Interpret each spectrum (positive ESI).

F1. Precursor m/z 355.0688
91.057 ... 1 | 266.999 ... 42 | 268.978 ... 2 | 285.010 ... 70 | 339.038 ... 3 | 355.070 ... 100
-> Likely siloxane background ion. Retention time: 667 s.

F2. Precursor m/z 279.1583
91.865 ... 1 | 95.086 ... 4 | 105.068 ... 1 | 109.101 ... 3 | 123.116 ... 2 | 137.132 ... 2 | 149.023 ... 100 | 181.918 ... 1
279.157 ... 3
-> Tentatively Dibutyl phthalate, CCCCOC(=O)c1ccccc1C(=O)OCCCC or a related isomer (C16H22O4, [M+H]+). Class: Benzene and substituted derivatives. Retention time: 673 s.
Candidates for C16H22O4 [M+H]+, with the chance of each: Dibutyl phthalate, CCCCOC(=O)c1ccccc1C(=O)OCCCC 0.52; Diisobutyl phthalate, CC(C)COC(=O)c1ccccc1C(=O)OCC(C)C 0.07; MEHP, CCCCC(CC)COC(=O)c1ccccc1C(=O)O 0.05; other 0.36
Assigned peaks: 95.086 C7H11+ loss of C9H12O4; 149.023 C8H5O3+ loss of C8H18O; 279.157 C16H23O4+ (precursor)

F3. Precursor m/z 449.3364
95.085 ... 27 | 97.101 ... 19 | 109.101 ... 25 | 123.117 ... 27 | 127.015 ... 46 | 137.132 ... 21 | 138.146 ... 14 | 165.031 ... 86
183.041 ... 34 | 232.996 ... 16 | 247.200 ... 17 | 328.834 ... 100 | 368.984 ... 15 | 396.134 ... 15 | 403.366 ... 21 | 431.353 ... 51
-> Ion formula probably C26H45N2O4+. This scan alone may not settle the call. Retention time: 677 s.

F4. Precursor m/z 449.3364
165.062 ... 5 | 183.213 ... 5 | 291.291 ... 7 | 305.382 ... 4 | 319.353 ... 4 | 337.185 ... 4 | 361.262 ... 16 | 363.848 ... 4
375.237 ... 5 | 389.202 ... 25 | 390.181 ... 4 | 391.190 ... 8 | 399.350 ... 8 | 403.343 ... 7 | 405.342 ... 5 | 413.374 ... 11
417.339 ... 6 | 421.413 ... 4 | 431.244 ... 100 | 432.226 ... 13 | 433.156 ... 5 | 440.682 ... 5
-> Ion formula probably C26H45N2O4+. This scan alone may not settle the call. Much of the strong signal is not assigned to this ion. Retention time: 677 s.

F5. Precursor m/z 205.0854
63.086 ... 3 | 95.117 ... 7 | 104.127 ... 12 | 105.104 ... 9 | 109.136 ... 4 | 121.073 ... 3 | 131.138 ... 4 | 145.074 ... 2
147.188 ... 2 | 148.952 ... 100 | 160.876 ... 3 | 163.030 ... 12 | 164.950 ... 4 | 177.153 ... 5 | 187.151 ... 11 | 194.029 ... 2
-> Ion formula probably C12H13O3+. This scan alone may not settle the call. Much of the strong signal is not assigned to this ion. Retention time: 680 s.

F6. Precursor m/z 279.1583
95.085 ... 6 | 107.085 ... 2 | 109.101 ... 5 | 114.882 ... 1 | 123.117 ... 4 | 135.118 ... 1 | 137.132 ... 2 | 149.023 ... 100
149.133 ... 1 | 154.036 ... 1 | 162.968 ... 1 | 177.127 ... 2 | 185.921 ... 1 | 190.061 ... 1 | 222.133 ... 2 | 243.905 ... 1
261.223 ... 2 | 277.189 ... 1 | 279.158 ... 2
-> Tentatively Dibutyl phthalate, CCCCOC(=O)c1ccccc1C(=O)OCCCC or a related isomer (C16H22O4, [M+H]+). Retention time: 684 s.
Candidates for C16H22O4 [M+H]+, with the chance of each: Dibutyl phthalate, CCCCOC(=O)c1ccccc1C(=O)OCCCC 0.51; Diisobutyl phthalate, CC(C)COC(=O)c1ccccc1C(=O)OCC(C)C 0.07; MEHP, CCCCC(CC)COC(=O)c1ccccc1C(=O)O 0.05; other 0.37
Assigned peaks: 95.085 C7H11+ loss of C9H12O4; 109.101 C8H13+ loss of C8H10O4; 149.023 C8H5O3+ loss of C8H18O; 279.158 C16H23O4+ (precursor)

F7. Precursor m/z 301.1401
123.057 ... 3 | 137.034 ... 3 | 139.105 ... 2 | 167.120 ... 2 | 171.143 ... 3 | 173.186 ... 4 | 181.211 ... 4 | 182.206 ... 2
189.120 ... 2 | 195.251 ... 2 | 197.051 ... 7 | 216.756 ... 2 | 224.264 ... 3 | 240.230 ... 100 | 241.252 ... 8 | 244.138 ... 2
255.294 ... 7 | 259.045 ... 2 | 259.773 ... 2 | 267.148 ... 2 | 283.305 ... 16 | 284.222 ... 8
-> Ion formula C16H22NaO4+; adduct and structure open. Another ion of the same compound would help confirm this. Retention time: 688 s.

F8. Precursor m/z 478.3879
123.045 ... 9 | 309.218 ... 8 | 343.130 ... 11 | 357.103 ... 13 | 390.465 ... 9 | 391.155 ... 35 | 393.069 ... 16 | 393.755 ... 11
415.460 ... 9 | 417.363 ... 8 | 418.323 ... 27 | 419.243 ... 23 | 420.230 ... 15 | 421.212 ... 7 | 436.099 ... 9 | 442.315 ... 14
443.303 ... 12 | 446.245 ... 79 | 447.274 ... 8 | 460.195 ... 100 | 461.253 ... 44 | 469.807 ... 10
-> Ion formula probably C29H52NO4+. This scan alone may not settle the call. Much of the strong signal is not assigned to this ion. Retention time: 690 s.

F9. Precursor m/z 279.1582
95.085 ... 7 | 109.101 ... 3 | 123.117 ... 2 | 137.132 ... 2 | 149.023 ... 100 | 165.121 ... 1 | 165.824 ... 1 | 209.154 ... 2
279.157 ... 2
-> Tentatively Dibutyl phthalate, CCCCOC(=O)c1ccccc1C(=O)OCCCC or a related isomer (C16H22O4, [M+H]+). Retention time: 697 s.
Candidates for C16H22O4 [M+H]+, with the chance of each: Dibutyl phthalate, CCCCOC(=O)c1ccccc1C(=O)OCCCC 0.52; Diisobutyl phthalate, CC(C)COC(=O)c1ccccc1C(=O)OCC(C)C 0.07; MEHP, CCCCC(CC)COC(=O)c1ccccc1C(=O)O 0.05; other 0.36
Assigned peaks: 95.085 C7H11+ loss of C9H12O4; 149.023 C8H5O3+ loss of C8H18O; 279.157 C16H23O4+ (precursor)

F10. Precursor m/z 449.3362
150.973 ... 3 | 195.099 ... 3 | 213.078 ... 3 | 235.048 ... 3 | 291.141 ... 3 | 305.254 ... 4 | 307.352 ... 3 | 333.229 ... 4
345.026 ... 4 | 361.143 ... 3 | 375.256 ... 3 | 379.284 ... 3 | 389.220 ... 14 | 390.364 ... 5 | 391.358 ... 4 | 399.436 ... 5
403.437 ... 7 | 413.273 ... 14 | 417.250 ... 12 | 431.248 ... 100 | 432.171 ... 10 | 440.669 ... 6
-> Ion formula C26H45N2O4+; adduct and structure open. This scan alone may not settle the call. Much of the strong signal is not assigned to this ion. Retention time: 699 s.

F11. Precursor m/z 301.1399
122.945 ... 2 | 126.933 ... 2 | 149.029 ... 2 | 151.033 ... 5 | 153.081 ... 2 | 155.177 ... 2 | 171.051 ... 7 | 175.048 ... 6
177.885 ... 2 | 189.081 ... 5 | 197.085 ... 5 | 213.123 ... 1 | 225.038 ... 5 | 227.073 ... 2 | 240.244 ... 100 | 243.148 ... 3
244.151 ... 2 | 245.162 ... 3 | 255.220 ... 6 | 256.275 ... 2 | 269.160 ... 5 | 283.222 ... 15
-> Ion formula probably C16H22NaO4+. This scan alone may not settle the call. Retention time: 701 s.

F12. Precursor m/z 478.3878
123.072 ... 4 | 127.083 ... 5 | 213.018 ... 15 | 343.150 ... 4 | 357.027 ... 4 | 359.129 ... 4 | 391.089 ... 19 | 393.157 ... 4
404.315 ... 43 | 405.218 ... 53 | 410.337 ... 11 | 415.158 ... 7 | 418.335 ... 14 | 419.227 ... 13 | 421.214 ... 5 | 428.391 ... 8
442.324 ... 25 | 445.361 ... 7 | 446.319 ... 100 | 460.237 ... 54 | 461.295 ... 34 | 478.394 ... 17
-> Ion formula probably C29H52NO4+. This scan alone may not settle the call. Much of the strong signal is not assigned to this ion. Retention time: 703 s.

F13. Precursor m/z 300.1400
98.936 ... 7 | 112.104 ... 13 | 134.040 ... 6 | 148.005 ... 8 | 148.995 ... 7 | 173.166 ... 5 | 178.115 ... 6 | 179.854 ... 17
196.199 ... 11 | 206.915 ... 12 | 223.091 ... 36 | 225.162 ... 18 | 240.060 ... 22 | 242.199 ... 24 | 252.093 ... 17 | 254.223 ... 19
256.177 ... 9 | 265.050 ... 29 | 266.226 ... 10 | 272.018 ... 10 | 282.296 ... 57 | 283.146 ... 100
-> Ion formula probably C10H18N7O4+. This scan alone may not settle the call. Retention time: 705 s.

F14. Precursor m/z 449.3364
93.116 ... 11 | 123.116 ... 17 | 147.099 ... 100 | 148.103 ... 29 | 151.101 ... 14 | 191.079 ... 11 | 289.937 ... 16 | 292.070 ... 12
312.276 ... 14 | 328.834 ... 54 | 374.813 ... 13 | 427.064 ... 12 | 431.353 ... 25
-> Ion formula probably C26H45N2O4+. This scan alone may not settle the call. Retention time: 711 s.

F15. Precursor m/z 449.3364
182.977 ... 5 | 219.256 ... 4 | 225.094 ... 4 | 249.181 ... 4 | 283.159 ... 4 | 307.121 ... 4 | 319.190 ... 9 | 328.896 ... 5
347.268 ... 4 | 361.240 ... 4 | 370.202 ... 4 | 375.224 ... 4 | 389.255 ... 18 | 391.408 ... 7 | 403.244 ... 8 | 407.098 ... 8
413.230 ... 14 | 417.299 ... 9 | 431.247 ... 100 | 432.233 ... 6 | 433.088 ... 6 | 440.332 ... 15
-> Ion formula probably C26H45N2O4+. This scan alone may not settle the call. Much of the strong signal is not assigned to this ion. Retention time: 711 s.

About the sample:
Source: Homo sapiens
MS platform: LTQ Velos ETD
Sample: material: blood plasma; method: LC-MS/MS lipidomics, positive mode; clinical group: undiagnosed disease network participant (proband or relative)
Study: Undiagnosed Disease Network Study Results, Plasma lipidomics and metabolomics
